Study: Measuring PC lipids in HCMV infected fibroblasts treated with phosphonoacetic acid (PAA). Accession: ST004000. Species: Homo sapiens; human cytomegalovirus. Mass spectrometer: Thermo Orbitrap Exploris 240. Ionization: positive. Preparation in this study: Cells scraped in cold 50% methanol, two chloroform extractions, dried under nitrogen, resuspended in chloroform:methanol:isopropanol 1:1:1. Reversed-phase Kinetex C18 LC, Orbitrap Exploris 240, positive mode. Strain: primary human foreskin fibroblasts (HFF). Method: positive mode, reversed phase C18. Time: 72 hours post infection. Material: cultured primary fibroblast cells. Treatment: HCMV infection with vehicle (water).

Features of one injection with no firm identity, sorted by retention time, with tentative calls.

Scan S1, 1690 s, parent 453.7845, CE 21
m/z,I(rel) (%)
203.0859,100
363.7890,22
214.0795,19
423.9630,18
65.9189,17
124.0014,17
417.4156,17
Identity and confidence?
Reads as inorganic or metal-containing ion. A better scan would help confirm this. Estimated probability 0.78. The spectrum may be mixed.

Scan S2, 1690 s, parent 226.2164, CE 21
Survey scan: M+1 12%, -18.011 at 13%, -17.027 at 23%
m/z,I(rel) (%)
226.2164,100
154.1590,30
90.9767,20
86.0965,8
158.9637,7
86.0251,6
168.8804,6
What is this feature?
Tentative composition C14H28NO+.

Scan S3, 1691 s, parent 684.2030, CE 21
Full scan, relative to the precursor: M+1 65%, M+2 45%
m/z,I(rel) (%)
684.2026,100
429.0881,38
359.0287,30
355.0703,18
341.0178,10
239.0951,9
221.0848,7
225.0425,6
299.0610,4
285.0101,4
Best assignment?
Reads as siloxane background ion. Estimated probability 0.95.

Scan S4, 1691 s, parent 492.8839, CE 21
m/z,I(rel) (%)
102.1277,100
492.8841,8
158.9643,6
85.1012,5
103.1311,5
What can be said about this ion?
Unassigned. The spectrum may be mixed.

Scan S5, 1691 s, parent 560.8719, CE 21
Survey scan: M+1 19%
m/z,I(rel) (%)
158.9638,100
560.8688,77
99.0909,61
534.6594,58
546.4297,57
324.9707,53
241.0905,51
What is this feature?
Reads as inorganic or metal-containing ion. A better scan would help confirm this. Estimated probability 0.78.

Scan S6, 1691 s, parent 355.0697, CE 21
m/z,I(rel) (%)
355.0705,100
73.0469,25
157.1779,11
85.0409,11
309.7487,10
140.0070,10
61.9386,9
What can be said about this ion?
Reads as siloxane background ion. A better scan would help confirm this. Estimated probability 0.93.

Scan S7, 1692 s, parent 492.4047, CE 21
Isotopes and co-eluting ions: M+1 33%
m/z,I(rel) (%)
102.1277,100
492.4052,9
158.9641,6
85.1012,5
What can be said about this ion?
Tentatively CCCCCCNC(=O)CCC(C)C1CCC2C3C(O)CC4CC(O)CCC4(C)C3CC(O)C12C or a related isomer (C30H53NO4, [M+H]+). Estimated probability 0.62.
Possible structures for C30H53NO4 [M+H]+ (probability): CCCCCCNC(=O)CCC(C)C1CCC2C3C(O)CC4CC(O)CCC4(C)C3CC(O)C12C, p=0.24; CCCCCCNC(=O)CCC(C)C1CCC2C3C(O)C(O)C4CC(O)CCC4(C)C3CCC12C (in silico), p=0.04; none of these, p=0.72
Annotated peaks: 492.4052 precursor; 102.1277 C6H16N+; 85.1012 C6H13+

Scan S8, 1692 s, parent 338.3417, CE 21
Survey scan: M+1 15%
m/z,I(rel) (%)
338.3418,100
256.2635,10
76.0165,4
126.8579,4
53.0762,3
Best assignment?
Tentative composition C22H44NO+.

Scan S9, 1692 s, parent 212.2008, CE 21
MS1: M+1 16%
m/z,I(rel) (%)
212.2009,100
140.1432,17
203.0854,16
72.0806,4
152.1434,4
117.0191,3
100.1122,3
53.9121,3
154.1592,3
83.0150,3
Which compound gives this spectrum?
Composition C13H26NO+; not identified further. A better scan would help confirm this. Estimated probability 0.98.
Annotated peaks: 212.2009 precursor; 154.1592 C10H20N+ (loss of C3H6O); 152.1434 C10H18N+ (loss of C3H8O); 140.1432 C9H18N+ (loss of C4H8O); 100.1122 C6H14N+; 72.0806 C4H10N+

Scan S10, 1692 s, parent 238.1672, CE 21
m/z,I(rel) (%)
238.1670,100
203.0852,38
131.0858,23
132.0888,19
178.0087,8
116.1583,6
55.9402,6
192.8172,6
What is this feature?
Tentative composition C18H21+. What was isolated is the M+1 isotope of that ion.

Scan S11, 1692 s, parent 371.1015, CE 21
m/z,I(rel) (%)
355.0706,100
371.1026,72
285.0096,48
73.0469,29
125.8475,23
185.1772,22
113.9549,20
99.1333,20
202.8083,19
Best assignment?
Reads as siloxane background ion. A better scan would help confirm this. Estimated probability 0.93. The spectrum may be mixed.

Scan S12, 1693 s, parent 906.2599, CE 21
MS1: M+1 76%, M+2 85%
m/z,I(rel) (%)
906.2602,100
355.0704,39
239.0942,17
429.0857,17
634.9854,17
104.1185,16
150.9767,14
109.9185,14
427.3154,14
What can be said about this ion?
Reads as siloxane background ion. A better scan would help confirm this. Estimated probability 0.93.

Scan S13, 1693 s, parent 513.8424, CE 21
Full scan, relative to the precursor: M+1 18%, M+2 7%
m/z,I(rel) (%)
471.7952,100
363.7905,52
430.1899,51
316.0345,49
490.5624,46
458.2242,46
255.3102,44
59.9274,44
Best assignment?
Reads as inorganic or metal-containing ion. A better scan would help confirm this. Estimated probability 0.78.

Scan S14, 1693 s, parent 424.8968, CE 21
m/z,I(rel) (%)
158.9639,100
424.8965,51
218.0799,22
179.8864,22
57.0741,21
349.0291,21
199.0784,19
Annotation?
Reads as inorganic or metal-containing ion. A better scan would help confirm this. Estimated probability 0.78.

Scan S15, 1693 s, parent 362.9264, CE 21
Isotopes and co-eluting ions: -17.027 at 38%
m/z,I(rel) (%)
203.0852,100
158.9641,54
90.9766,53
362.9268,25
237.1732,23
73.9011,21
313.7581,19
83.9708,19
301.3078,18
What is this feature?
Probably not a sample metabolite as such: salt cluster ion, C5H5O10Na6+. Estimated probability 0.86.

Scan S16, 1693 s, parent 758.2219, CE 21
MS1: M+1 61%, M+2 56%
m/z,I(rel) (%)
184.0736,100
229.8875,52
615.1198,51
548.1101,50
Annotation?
Reads as siloxane background ion. A better scan would help confirm this. Estimated probability 0.93.

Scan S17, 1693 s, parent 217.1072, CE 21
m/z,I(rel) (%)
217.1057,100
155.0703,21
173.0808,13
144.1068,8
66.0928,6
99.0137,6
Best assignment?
Tentative composition C10H17O5+. A better scan would help confirm this. Estimated probability 0.82.
Possible structures for C10H16O5 [M+H]+ (probability): Lactone G (AA-DEG), O=C1CCCCC(=O)OCCOCCO1, p=0.10; none of these, p=0.90
Annotated peaks: 217.1057 precursor; 173.0808 C8H13O4+ (loss of C2H4O); 155.0703 C8H11O3+ (loss of C2H6O2)

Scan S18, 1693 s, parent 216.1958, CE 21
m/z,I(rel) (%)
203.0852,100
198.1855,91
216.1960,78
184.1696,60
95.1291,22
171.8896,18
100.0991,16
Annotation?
Likely formula C12H25NO2 ([M+H]+, ion C12H26NO2+).

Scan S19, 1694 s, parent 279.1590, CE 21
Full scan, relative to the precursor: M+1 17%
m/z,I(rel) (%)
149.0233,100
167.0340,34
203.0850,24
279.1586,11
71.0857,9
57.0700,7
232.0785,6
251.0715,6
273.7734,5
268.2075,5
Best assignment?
Tentatively MEHP, CCCCC(CC)COC(=O)c1ccccc1C(=O)O (C16H22O4, [M+H]+). Class: Benzene and substituted derivatives. Estimated probability 0.65.
Possible structures for C16H22O4 [M+H]+ (probability): MEHP, CCCCC(CC)COC(=O)c1ccccc1C(=O)O, p=0.65; Octyl hydrogen phthalate, CCCCCCCCOC(=O)c1ccccc1C(=O)O, p=0.04; none of these, p=0.31
Annotated peaks: 279.1586 precursor; 167.0340 C8H7O4+; 149.0233 C8H5O3+; 71.0857 C5H11+; 57.0700 C4H9+

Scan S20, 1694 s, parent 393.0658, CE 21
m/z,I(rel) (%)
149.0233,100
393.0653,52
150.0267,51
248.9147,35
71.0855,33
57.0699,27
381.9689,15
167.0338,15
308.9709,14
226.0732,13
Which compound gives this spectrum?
Formula candidates: C14H22BrN2O6+ (64% of fragment height). The spectrum may be mixed.

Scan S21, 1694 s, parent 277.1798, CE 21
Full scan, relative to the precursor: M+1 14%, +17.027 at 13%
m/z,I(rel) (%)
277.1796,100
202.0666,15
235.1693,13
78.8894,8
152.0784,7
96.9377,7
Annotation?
Tentative composition C17H25O3+. A better scan would help confirm this.

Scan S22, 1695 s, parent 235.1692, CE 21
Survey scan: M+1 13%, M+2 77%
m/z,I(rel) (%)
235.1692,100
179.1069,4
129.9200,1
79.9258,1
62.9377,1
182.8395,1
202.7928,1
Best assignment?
Tentative composition C15H23O2+.

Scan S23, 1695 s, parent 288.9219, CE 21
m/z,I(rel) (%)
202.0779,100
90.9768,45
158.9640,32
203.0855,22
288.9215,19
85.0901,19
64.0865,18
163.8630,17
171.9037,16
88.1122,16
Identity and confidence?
Reads as inorganic or metal-containing ion. A better scan would help confirm this. Estimated probability 0.78. The spectrum may be mixed.

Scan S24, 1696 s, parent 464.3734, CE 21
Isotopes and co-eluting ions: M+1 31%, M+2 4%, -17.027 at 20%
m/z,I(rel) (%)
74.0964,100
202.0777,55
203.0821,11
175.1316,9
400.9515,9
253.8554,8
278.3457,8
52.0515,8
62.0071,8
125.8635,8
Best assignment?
Tentative composition C28H50NO4+. A better scan would help confirm this. Estimated probability 0.82.
Annotated peaks: 74.0964 C4H12N+

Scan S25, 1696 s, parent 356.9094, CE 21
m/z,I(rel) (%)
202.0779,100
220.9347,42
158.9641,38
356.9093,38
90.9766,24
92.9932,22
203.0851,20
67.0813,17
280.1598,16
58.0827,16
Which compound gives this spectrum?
Reads as inorganic or metal-containing ion. Estimated probability 0.80.

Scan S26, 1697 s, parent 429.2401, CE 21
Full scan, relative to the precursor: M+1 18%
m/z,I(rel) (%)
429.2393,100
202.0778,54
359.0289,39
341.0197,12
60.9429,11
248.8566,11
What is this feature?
Reads as siloxane background ion. A better scan would help confirm this. Estimated probability 0.93.

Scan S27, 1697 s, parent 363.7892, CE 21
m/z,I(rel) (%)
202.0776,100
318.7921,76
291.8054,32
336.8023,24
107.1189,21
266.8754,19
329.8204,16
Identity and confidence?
Reads as inorganic or metal-containing ion. Estimated probability 0.65. The spectrum may be mixed.

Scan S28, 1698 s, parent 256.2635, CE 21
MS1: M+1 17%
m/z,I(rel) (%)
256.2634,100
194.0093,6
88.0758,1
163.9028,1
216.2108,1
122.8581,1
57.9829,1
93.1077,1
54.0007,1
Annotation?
Tentative composition C16H34NO+. Possibly formed in the source.

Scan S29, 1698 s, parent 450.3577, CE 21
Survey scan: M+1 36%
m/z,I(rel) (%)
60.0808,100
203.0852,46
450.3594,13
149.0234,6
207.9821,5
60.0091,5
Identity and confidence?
Composition C27H48NO4+; not identified further. A better scan would help confirm this. Estimated probability 0.95.
Annotated peaks: 450.3594 precursor; 149.0234 C8H5O3+; 60.0808 C3H10N+

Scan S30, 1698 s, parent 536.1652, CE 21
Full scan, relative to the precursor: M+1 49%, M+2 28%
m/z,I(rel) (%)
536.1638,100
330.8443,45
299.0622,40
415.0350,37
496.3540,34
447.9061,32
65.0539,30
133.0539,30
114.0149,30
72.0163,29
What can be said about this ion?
Reads as siloxane background ion. A better scan would help confirm this. Estimated probability 0.93.

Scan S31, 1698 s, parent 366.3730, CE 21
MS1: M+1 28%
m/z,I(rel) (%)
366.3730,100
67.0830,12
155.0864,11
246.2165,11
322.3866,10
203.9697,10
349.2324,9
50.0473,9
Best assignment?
Tentative composition C24H48NO+. A better scan would help confirm this.

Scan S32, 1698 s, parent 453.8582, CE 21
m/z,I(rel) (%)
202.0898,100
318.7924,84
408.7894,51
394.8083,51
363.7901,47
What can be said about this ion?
Reads as inorganic or metal-containing ion. Estimated probability 0.65. The spectrum may be mixed.

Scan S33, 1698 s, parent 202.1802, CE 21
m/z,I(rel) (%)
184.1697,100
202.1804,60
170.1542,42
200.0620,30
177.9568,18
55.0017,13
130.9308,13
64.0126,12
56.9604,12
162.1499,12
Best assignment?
Likely formula C11H23NO2 ([M+H]+, ion C11H24NO2+). A better scan would help confirm this. Estimated probability 0.71. The spectrum may be mixed.
Possible structures for C11H23NO2 [M+H]+ (probability): 11-aminoundecanoicacid, NCCCCCCCCCCC(=O)O, p=0.27; none of these, p=0.73
Annotated peaks: 202.1804 precursor; 184.1697 C11H22NO+ (loss of H2O); 170.1542 C10H20NO+ (loss of CH4O)

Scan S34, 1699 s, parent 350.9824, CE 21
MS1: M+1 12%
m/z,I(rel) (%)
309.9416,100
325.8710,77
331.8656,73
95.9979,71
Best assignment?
Reads as inorganic or metal-containing ion. Estimated probability 0.65.
